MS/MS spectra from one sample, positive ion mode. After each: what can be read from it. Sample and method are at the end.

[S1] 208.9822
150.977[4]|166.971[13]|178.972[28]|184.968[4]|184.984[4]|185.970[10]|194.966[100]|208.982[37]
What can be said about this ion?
Reads as inorganic or metal-containing ion. tR 47 s.

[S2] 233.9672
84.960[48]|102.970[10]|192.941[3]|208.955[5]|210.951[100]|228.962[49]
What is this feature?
Reads as inorganic or metal-containing ion. tR 43 s.

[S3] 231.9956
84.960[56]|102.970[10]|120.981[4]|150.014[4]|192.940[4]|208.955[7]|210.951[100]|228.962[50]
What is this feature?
Reads as inorganic or metal-containing ion. tR 488 s.

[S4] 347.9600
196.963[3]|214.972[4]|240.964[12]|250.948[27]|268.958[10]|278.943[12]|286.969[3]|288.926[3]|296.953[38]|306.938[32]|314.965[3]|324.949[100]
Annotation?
Reads as inorganic or metal-containing ion. tR 489 s.

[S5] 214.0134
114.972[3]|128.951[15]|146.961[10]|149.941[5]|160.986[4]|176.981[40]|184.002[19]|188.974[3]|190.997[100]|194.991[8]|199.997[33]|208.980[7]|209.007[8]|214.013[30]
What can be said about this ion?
Reads as inorganic or metal-containing ion. tR 40 s.

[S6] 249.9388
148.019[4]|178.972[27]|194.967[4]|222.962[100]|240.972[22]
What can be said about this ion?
Reads as inorganic or metal-containing ion. tR 175 s.

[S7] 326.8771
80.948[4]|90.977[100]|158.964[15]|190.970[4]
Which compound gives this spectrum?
Probably not a sample metabolite as such: salt cluster ion, C2H4O4Cl2F3Na3K+. A better scan would help confirm this. tR 483 s.

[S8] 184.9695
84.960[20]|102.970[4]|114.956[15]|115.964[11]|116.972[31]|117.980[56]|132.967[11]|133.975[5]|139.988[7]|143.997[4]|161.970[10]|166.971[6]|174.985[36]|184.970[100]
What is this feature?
Reads as inorganic or metal-containing ion. tR 33 s.

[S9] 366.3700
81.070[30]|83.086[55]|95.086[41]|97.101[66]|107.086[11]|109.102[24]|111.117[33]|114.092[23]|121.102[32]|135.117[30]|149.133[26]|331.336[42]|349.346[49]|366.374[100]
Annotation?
Unassigned. tR 376 s.

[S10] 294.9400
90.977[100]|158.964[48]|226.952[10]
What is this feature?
Reads as inorganic or metal-containing ion. tR 420 s.

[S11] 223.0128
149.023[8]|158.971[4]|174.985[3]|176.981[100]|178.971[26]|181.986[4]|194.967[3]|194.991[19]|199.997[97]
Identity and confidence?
Reads as metal adduct ion. tR 309 s.

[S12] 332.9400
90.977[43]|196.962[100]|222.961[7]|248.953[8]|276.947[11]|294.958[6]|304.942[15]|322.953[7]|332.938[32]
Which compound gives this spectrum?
Reads as inorganic or metal-containing ion. tR 35 s.

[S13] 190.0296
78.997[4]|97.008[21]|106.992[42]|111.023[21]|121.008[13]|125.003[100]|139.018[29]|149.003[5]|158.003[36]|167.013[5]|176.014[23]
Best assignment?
Neutral losses: CH4O to 158.003. Candidate ion formulas, none certain: C8H9NNaOS+ 0.08. tR 41 s.

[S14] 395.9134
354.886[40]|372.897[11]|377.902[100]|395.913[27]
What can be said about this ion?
Neutral losses: H2O to 377.902. Candidate ion formulas, none certain: C7H5NNaO13P2+ 0.26. tR 37 s.

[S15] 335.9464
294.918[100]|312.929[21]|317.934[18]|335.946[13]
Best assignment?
Reads as inorganic or metal-containing ion. tR 38 s.

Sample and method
Mass spectrometer: Q-Exactive
Run type: blank
Study: Pseudonitzschia Metabolomes
